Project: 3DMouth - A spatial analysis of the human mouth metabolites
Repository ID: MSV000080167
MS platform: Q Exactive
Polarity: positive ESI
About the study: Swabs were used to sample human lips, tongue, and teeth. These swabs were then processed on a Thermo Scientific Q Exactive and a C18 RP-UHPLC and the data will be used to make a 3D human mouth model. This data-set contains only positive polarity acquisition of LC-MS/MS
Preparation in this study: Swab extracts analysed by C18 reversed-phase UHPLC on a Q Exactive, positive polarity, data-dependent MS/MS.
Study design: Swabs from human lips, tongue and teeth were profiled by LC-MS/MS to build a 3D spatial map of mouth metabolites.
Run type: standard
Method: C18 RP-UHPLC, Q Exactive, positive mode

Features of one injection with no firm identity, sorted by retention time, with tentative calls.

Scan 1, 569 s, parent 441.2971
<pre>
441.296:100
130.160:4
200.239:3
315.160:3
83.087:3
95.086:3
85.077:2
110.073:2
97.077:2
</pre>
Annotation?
Ion formula C26H42NaO4+; adduct and structure open. A better scan would help confirm this.

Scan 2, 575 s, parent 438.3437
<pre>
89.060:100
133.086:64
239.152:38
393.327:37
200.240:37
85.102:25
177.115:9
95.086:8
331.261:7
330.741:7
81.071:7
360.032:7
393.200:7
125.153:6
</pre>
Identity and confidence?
Formula candidates: C22H48NO7+ (score 0.55, explains 80%). Under C22H48NO7+: assigned ions: 393.327 C21H45O6+, 200.240 C13H30N+, 177.115 C8H17O4+, 133.086 C6H13O3+, 89.060 C4H9O2+, 85.102 C6H13+.

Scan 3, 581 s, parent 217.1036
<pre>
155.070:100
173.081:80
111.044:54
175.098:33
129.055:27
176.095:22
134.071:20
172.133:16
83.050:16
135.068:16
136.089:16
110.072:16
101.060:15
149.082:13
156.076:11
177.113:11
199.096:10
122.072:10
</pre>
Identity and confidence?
No annotation.

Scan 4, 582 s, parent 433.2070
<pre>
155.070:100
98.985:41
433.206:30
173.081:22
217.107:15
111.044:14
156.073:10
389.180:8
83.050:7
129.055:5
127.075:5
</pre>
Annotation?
Fragments: 173.081 C8H13O4+, 155.070 C8H11O3+. Tentatively 1,4,7,14,17,20-hexaoxacyclohexacosane-8,13,21,26-tetrone, O=C1CCCCC(=O)OCCOCCOC(=O)CCCCC(=O)OCCOCCO1 (C20H32O10, [M+H]+). Estimated probability 0.66.
Chance of each structure for C20H32O10 [M+H]+: 1,4,7,14,17,20-hexaoxacyclohexacosane-8,13,21,26-tetrone, O=C1CCCCC(=O)OCCOCCOC(=O)CCCCC(=O)OCCOCCO1: 66% | something else: 34%

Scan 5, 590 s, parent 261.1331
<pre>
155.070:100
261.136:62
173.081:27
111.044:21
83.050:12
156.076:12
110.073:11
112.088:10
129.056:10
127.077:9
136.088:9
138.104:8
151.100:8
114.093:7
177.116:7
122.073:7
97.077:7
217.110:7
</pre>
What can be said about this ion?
Reads as magnesium adduct ion (MgC12H19N3O2+). Estimated probability 0.65.

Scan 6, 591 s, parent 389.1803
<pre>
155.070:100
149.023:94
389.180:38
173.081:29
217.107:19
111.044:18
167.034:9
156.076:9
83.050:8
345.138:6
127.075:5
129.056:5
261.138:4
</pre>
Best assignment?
Tentatively 1,4,7,14,17-pentaoxacyclotricosane-8,13,18,23-tetrone, O=C1CCCCC(=O)OCCOC(=O)CCCCC(=O)OCCOCCO1 (C18H28O9, [M+H]+). Estimated probability 0.65.
Chance of each structure for C18H28O9 [M+H]+: 1,4,7,14,17-pentaoxacyclotricosane-8,13,18,23-tetrone, O=C1CCCCC(=O)OCCOC(=O)CCCCC(=O)OCCOCCO1: 65% | something else: 35%

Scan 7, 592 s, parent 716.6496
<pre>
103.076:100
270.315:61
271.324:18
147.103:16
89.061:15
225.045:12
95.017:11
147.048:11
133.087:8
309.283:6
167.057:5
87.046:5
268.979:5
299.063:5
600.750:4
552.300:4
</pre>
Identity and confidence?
By mass alone: 89.061 C4H9O2+, 87.046 C4H7O2+.

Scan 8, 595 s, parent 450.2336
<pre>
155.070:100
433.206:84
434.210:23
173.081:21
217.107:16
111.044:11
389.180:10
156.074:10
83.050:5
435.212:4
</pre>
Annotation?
Mass differences fit NH3 to 433.206. [M+NH4]+ of C20H32O10, probably 1,4,7,14,17,20-hexaoxacyclohexacosane-8,13,21,26-tetrone, O=C1CCCCC(=O)OCCOCCOC(=O)CCCCC(=O)OCCOCCO1. Estimated probability 0.74.
Chance of each structure for C20H32O10 [M+NH4]+: 1,4,7,14,17,20-hexaoxacyclohexacosane-8,13,21,26-tetrone, O=C1CCCCC(=O)OCCOCCOC(=O)CCCCC(=O)OCCOCCO1: 74% | something else: 26%

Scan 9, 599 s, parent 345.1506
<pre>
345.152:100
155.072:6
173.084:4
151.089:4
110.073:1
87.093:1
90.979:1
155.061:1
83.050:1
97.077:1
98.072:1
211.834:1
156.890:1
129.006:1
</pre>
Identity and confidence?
Tentatively bis[2-(2-hydroxyethoxy)ethyl] hexanedioate, O=C(CCCCC(=O)OCCOCCO)OCCOCCO (C14H26O8, [M+Na]+). This ion alone may not settle the call. Estimated probability 0.67.

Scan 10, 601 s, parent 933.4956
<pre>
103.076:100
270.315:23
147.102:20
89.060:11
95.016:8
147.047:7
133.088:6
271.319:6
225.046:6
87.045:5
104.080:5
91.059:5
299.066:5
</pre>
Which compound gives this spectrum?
By mass alone: 89.060 C4H9O2+, 87.045 C4H7O2+.

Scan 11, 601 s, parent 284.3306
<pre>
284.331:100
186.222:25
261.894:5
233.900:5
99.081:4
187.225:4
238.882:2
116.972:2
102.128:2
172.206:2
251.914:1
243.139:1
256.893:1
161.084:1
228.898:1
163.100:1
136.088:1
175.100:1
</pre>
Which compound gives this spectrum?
Ion formula probably C19H42N+. A better scan would help confirm this. Estimated probability 0.81.

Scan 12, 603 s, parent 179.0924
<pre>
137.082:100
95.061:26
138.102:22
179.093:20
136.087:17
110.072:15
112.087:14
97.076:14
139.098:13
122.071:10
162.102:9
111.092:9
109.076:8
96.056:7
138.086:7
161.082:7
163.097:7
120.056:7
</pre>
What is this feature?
Mass differences fit C2H2O to 137.082, HNCO to 136.087. Main product ions: 137.082 C6H9N4+, 136.087 C7H10N3+, 110.072 C5H8N3+, 95.061 C5H7N2+. C8H11N4O+; most likely C8H10N4O as [M+H]+. No structure assigned. Estimated probability 0.83.

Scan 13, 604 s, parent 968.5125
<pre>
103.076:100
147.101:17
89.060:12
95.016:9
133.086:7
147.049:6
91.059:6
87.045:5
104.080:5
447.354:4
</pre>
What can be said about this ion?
By mass alone: 89.060 C4H9O2+, 87.045 C4H7O2+.

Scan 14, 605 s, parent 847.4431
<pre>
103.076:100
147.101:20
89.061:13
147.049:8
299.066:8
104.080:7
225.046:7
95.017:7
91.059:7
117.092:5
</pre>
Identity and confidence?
Ion formula probably C38H71O18S+. Estimated probability 0.61.
Chance of each structure for C38H70O18S [M+H]+: COCCOCCOCCOCCOCCOCCOCCOCCOCCOCCOCCOCCOCCOCCOCCOS(=O)(=O)c1ccc(C)cc1: 11% | something else: 89%

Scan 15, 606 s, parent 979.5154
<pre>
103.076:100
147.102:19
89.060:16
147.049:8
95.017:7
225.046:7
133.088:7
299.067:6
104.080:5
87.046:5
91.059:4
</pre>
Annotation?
By mass alone: 89.060 C4H9O2+, 87.046 C4H7O2+.

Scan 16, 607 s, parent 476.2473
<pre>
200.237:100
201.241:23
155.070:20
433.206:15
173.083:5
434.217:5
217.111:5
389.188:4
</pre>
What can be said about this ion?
Formula candidates: C20H39NNaO10+ (score 0.08, explains 74%).

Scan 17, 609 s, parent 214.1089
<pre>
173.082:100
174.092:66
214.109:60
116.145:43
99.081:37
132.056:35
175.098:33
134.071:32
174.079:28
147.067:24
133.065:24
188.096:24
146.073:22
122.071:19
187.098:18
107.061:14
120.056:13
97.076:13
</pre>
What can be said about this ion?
Mass differences fit HCN to 187.098. Ion formula C11H12N5+; adduct and structure open. A better scan would help confirm this. Estimated probability 0.94.

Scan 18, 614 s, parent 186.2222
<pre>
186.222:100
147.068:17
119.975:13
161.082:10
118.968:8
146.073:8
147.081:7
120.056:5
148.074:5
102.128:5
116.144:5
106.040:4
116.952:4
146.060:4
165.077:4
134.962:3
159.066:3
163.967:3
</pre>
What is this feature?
Fragment formulas: 116.144 C7H18N+, 102.128 C6H16N+. Ion formula probably C12H28N+. Possibly formed in the source.

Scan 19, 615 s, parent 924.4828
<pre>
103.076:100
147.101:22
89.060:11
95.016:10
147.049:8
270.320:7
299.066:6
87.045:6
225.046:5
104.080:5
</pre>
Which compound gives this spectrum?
By mass alone: 89.060 C4H9O2+, 87.045 C4H7O2+.

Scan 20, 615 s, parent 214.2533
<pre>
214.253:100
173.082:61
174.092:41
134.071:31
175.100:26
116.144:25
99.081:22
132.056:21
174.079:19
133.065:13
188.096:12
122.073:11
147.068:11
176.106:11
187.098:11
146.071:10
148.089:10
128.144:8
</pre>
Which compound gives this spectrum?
Assigned ions: 128.144 C8H18N+, 116.144 C7H18N+. Ion formula probably C14H32N+. Much of the strong signal is not assigned to this ion.

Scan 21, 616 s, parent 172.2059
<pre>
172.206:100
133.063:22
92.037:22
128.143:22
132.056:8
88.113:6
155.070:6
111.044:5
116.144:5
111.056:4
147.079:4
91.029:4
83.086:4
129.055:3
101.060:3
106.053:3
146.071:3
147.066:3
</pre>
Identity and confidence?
Mass differences fit C4H8 to 116.144. Ion formula probably C11H26N+. The call may need more than this one scan.

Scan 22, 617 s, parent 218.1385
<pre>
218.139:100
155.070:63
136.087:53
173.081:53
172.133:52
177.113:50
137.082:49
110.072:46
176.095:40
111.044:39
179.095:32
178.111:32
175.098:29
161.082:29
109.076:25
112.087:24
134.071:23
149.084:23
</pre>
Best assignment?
Mass differences fit C2H7N to 173.081, CH2O2 to 172.133. Ion formula probably C10H20NO4+. Estimated probability 0.85.

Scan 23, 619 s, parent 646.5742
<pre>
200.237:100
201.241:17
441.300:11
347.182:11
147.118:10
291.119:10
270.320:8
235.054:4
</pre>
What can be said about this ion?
Ion formula probably C41H76NO4+. A better scan would help confirm this. Estimated probability 0.64.

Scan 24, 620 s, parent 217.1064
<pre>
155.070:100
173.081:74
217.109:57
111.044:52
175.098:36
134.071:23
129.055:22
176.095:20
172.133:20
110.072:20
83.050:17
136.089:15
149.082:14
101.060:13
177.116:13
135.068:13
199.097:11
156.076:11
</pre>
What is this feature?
Mass differences fit H2O to 199.097, C2H2O to 175.098. Ion formula probably C9H14N4NaO+. Likely class: Carboxylic acids and derivatives. Estimated probability 0.76.

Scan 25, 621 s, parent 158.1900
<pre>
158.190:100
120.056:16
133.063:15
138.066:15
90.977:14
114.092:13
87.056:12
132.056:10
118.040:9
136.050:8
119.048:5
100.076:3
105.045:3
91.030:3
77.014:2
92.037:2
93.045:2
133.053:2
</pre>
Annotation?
No confident match or formula.
